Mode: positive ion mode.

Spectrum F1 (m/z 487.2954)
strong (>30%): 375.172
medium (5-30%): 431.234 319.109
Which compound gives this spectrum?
Tentatively CC(C)(C)c1cc2c(c(C(C)(C)C)c1)OP(=O)(O)Oc1c(cc(C(C)(C)C)cc1C(C)(C)C)C2 (C29H43O4P, [M+H]+). Likely class: Organic phosphoric acids and derivatives. Confidence 0.54. Elutes at 5.7 min.
Fragment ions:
  319.109 = C17H20O4P+
  375.172 = C21H28O4P+
  431.234 = C25H36O4P+
Candidates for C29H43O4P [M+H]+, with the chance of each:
  CC(C)(C)c1cc2c(c(C(C)(C)C)c1)OP(=O)(O)Oc1c(cc(C(C)(C)C)cc1C(C)(C)C)C2: 0.54
  CC(C)(C)c1ccc2c(C(C)(C)C)c1Cc1c(C(C)(C)C)ccc(c1C(C)(C)C)OP(=O)(O)O2: 0.04
  COP1(=O)Oc2c(cc(C(C)(C)C)cc2C(C)(C)C)-c2cc(C(C)(C)C)cc(C(C)(C)C)c2O1: 0.04
  CC(C)(C)c1cc2c(c(C(C)(C)C)c1)Cc1c(cc(C(C)(C)C)cc1C(C)(C)C)OP(=O)(O)O2: 0.04
  none of these: 0.34

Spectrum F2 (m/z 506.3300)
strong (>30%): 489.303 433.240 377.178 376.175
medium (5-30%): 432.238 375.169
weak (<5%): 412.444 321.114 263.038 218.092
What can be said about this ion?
Tentative composition C29H47NO4P+. What was isolated is the M+2 isotope of that ion. Confidence 0.55. Elutes at 5.8 min.

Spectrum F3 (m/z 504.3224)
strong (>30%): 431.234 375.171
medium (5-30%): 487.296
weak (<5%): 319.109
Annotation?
Tentatively CC(C)(C)c1cc2c(c(C(C)(C)C)c1)OP(=O)(O)Oc1c(cc(C(C)(C)C)cc1C(C)(C)C)C2 (C29H43O4P, [M+NH4]+). Confidence 0.62. Elutes at 5.9 min.
Fragment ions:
  319.109 = C17H20O4P+
  375.171 = C21H28O4P+
  431.234 = C25H36O4P+
  487.296 = C29H44O4P+
Candidates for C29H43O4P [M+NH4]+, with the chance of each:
  CC(C)(C)c1cc2c(c(C(C)(C)C)c1)OP(=O)(O)Oc1c(cc(C(C)(C)C)cc1C(C)(C)C)C2: 0.62
  none of these: 0.38

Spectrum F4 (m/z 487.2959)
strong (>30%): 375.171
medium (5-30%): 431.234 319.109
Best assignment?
Tentatively CC(C)(C)c1cc2c(c(C(C)(C)C)c1)OP(=O)(O)Oc1c(cc(C(C)(C)C)cc1C(C)(C)C)C2 (C29H43O4P, [M+H]+). Likely class: Organic phosphoric acids and derivatives. Confidence 0.54. Elutes at 5.9 min.
Fragment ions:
  319.109 = C17H20O4P+
  375.171 = C21H28O4P+
  431.234 = C25H36O4P+
Candidates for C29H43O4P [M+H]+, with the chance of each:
  CC(C)(C)c1cc2c(c(C(C)(C)C)c1)OP(=O)(O)Oc1c(cc(C(C)(C)C)cc1C(C)(C)C)C2: 0.54
  CC(C)(C)c1ccc2c(C(C)(C)C)c1Cc1c(C(C)(C)C)ccc(c1C(C)(C)C)OP(=O)(O)O2: 0.04
  COP1(=O)Oc2c(cc(C(C)(C)C)cc2C(C)(C)C)-c2cc(C(C)(C)C)cc(C(C)(C)C)c2O1: 0.04
  CC(C)(C)c1cc2c(c(C(C)(C)C)c1)Cc1c(cc(C(C)(C)C)cc1C(C)(C)C)OP(=O)(O)O2: 0.04
  none of these: 0.34

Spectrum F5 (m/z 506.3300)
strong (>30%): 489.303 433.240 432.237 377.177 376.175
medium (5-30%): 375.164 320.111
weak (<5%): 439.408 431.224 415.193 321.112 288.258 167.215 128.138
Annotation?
Tentative composition C29H47NO4P+. What was isolated is the M+2 isotope of that ion. Confidence 0.64. Elutes at 6.0 min.

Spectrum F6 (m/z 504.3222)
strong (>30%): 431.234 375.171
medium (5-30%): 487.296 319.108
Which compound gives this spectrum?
Tentatively CC(C)(C)c1cc2c(c(C(C)(C)C)c1)OP(=O)(O)Oc1c(cc(C(C)(C)C)cc1C(C)(C)C)C2 (C29H43O4P, [M+NH4]+). Confidence 0.62. Elutes at 6.0 min.
Fragment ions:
  319.108 = C17H20O4P+
  375.171 = C21H28O4P+
  431.234 = C25H36O4P+
  487.296 = C29H44O4P+
Candidates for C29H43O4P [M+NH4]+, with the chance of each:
  CC(C)(C)c1cc2c(c(C(C)(C)C)c1)OP(=O)(O)Oc1c(cc(C(C)(C)C)cc1C(C)(C)C)C2: 0.62
  none of these: 0.38

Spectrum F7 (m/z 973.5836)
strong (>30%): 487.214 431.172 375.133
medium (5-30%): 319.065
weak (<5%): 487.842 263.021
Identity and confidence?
Tentative composition C58H87O8P2+. This scan alone may not settle the call. Confidence 0.73. Elutes at 6.1 min.
Fragment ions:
  263.021 = C9H13O5P2+
Candidates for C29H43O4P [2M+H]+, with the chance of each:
  CC(C)(C)c1cc2c(c(C(C)(C)C)c1)OP(=O)(O)Oc1c(cc(C(C)(C)C)cc1C(C)(C)C)C2: 0.30
  none of these: 0.70

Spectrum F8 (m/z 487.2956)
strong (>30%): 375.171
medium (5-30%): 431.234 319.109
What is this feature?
Tentatively CC(C)(C)c1cc2c(c(C(C)(C)C)c1)OP(=O)(O)Oc1c(cc(C(C)(C)C)cc1C(C)(C)C)C2 (C29H43O4P, [M+H]+). Confidence 0.54. Elutes at 6.2 min.
Fragment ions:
  319.109 = C17H20O4P+
  375.171 = C21H28O4P+
  431.234 = C25H36O4P+
Candidates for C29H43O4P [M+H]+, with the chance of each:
  CC(C)(C)c1cc2c(c(C(C)(C)C)c1)OP(=O)(O)Oc1c(cc(C(C)(C)C)cc1C(C)(C)C)C2: 0.54
  CC(C)(C)c1ccc2c(C(C)(C)C)c1Cc1c(C(C)(C)C)ccc(c1C(C)(C)C)OP(=O)(O)O2: 0.04
  COP1(=O)Oc2c(cc(C(C)(C)C)cc2C(C)(C)C)-c2cc(C(C)(C)C)cc(C(C)(C)C)c2O1: 0.04
  CC(C)(C)c1cc2c(c(C(C)(C)C)c1)Cc1c(cc(C(C)(C)C)cc1C(C)(C)C)OP(=O)(O)O2: 0.04
  none of these: 0.34

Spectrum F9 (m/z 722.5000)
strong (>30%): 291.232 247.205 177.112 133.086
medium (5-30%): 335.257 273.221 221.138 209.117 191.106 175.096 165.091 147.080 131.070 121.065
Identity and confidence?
Likely formula C37H68O12 ([M+NH4]+, ion C37H72NO12+). This scan alone may not settle the call. Confidence 0.72. Elutes at 6.3 min.
Fragment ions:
  121.065 = C8H9O+
  131.070 = C6H11O3+
  133.086 = C6H13O3+
  147.080 = C10H11O+
  165.091 = C10H13O2+
  175.096 = C8H15O4+
  177.112 = C8H17O4+
  191.106 = C12H15O2+
  209.117 = C12H17O3+
  221.138 = C10H21O5+
  247.205 = C17H27O+
  273.221 = C19H29O+
  291.232 = C19H31O2+
  335.257 = C21H35O3+
Candidates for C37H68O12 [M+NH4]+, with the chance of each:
  CCCCCCCCCc1ccc(OCCOCCOCCOCCOCCOCCOCCOCCOCCOCCOCCO)cc1: 0.28
  CCCCCCC(C)(C)c1ccc(OCCOCCOCCOCCOCCOCCOCCOCCOCCOCCOCCO)cc1: 0.04
  CCC(C)CCC(CC)c1ccc(OCCOCCOCCOCCOCCOCCOCCOCCOCCOCCOCCO)cc1: 0.03
  CCCCCC(C)(CC)c1ccc(OCCOCCOCCOCCOCCOCCOCCOCCOCCOCCOCCO)cc1: 0.03
  none of these: 0.62

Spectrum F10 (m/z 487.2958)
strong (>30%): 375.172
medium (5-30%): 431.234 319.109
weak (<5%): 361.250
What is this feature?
Tentatively CC(C)(C)c1cc2c(c(C(C)(C)C)c1)OP(=O)(O)Oc1c(cc(C(C)(C)C)cc1C(C)(C)C)C2 (C29H43O4P, [M+H]+). Confidence 0.53. Elutes at 6.4 min.
Fragment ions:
  319.109 = C17H20O4P+
  375.172 = C21H28O4P+
  431.234 = C25H36O4P+
Candidates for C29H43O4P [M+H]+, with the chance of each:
  CC(C)(C)c1cc2c(c(C(C)(C)C)c1)OP(=O)(O)Oc1c(cc(C(C)(C)C)cc1C(C)(C)C)C2: 0.53
  CC(C)(C)c1ccc2c(C(C)(C)C)c1Cc1c(C(C)(C)C)ccc(c1C(C)(C)C)OP(=O)(O)O2: 0.04
  COP1(=O)Oc2c(cc(C(C)(C)C)cc2C(C)(C)C)-c2cc(C(C)(C)C)cc(C(C)(C)C)c2O1: 0.04
  CC(C)(C)c1cc2c(c(C(C)(C)C)c1)Cc1c(cc(C(C)(C)C)cc1C(C)(C)C)OP(=O)(O)O2: 0.04
  none of these: 0.35

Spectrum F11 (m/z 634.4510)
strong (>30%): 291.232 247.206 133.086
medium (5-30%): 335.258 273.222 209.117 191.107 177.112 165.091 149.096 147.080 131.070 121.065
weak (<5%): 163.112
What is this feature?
Tentatively Nonoxynol-9, CCCCCCCCCc1ccc(OCCOCCOCCOCCOCCOCCOCCOCCOCCO)cc1 (C33H60O10, [M+NH4]+). Confidence 0.52. Elutes at 6.5 min.
Fragment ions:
  121.065 = C8H9O+
  131.070 = C6H11O3+
  133.086 = C6H13O3+
  147.080 = C10H11O+
  149.096 = C10H13O+
  163.112 = C11H15O+
  165.091 = C10H13O2+
  177.112 = C8H17O4+
  191.107 = C12H15O2+
  209.117 = C12H17O3+
  247.206 = C17H27O+
  273.222 = C19H29O+
  291.232 = C19H31O2+
  335.258 = C21H35O3+
Candidates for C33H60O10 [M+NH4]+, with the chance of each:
  Nonoxynol-9, CCCCCCCCCc1ccc(OCCOCCOCCOCCOCCOCCOCCOCCOCCO)cc1: 0.52
  CCC(C)CCC(CC)c1ccc(OCCOCCOCCOCCOCCOCCOCCOCCOCCO)cc1: 0.07
  CCC(C)CC(C)(CC)c1ccc(OCCOCCOCCOCCOCCOCCOCCOCCOCCO)cc1: 0.06
  CCCCCCC(C)(C)c1ccc(OCCOCCOCCOCCOCCOCCOCCOCCOCCO)cc1: 0.05
  none of these: 0.30

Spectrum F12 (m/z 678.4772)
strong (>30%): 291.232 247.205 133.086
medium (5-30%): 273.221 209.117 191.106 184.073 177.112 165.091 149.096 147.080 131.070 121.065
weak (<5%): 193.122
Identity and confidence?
[M+NH4]+ of C35H64O11; a weak lead is CCCCCCCCCc1ccc(OCCOCCOCCOCCOCCOCCOCCOCCOCCOCCO)cc1 or something close to it. Likely class: Phenol ethers. Confidence 0.53. Elutes at 6.5 min.
Fragment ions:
  121.065 = C8H9O+
  131.070 = C6H11O3+
  133.086 = C6H13O3+
  147.080 = C10H11O+
  149.096 = C10H13O+
  165.091 = C10H13O2+
  177.112 = C8H17O4+
  191.106 = C12H15O2+
  193.122 = C12H17O2+
  209.117 = C12H17O3+
  247.205 = C17H27O+
  273.221 = C19H29O+
  291.232 = C19H31O2+
Candidates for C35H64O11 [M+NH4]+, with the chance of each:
  CCCCCCCCCc1ccc(OCCOCCOCCOCCOCCOCCOCCOCCOCCOCCO)cc1: 0.34
  CC(C)CC(C)CC(C)c1ccc(OCCOCCOCCOCCOCCOCCOCCOCCOCCOCCO)cc1: 0.06
  CCC(C)CCC(CC)c1ccc(OCCOCCOCCOCCOCCOCCOCCOCCOCCOCCO)cc1: 0.06
  CCCCCCC(C)(C)c1ccc(OCCOCCOCCOCCOCCOCCOCCOCCOCCOCCO)cc1: 0.04
  CC(C)CCCCCCc1ccc(OCCOCCOCCOCCOCCOCCOCCOCCOCCOCCO)cc1: 0.03
  none of these: 0.47

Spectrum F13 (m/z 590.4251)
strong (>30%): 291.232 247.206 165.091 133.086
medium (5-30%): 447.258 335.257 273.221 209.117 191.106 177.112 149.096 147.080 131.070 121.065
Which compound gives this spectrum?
[M+NH4]+ of C31H56O9; a weak lead is CCCCCCCCCc1ccc(OCCOCCOCCOCCOCCOCCOCCOCCO)cc1 or something close to it. This scan alone may not settle the call. Confidence 0.51. Elutes at 6.7 min.
Fragment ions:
  121.065 = C8H9O+
  131.070 = C6H11O3+
  147.080 = C10H11O+
  149.096 = C10H13O+
  165.091 = C10H13O2+
  191.106 = C12H15O2+
  209.117 = C12H17O3+
  247.206 = C17H27O+
  273.221 = C19H29O+
  291.232 = C19H31O2+
  447.258 = C22H39O9+
Candidates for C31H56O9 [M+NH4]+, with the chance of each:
  CCCCCCCCCc1ccc(OCCOCCOCCOCCOCCOCCOCCOCCO)cc1: 0.29
  CCCCCCC(C)(C)c1ccc(OCCOCCOCCOCCOCCOCCOCCOCCO)cc1: 0.05
  CCC(C)CCC(CC)c1ccc(OCCOCCOCCOCCOCCOCCOCCOCCO)cc1: 0.04
  CCCCC(CCCC)c1ccc(OCCOCCOCCOCCOCCOCCOCCOCCO)cc1: 0.03
  CCCCCC(C)(CC)c1ccc(OCCOCCOCCOCCOCCOCCOCCOCCO)cc1: 0.03
  none of these: 0.56

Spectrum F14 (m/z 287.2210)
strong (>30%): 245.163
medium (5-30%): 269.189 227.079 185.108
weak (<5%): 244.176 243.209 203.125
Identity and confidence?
Composition C16H31O4+; not identified further. This scan alone may not settle the call. Some main peaks are unassigned, so the spectrum may be mixed. Elutes at 6.7 min.

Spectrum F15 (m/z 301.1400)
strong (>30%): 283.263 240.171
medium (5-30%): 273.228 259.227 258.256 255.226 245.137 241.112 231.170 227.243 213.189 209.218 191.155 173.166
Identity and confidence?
Composition C16H22NaO4+; not identified further. Another ion of the same compound would help confirm this. Elutes at 6.8 min.

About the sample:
Instrument: LTQ Velos ETD
Run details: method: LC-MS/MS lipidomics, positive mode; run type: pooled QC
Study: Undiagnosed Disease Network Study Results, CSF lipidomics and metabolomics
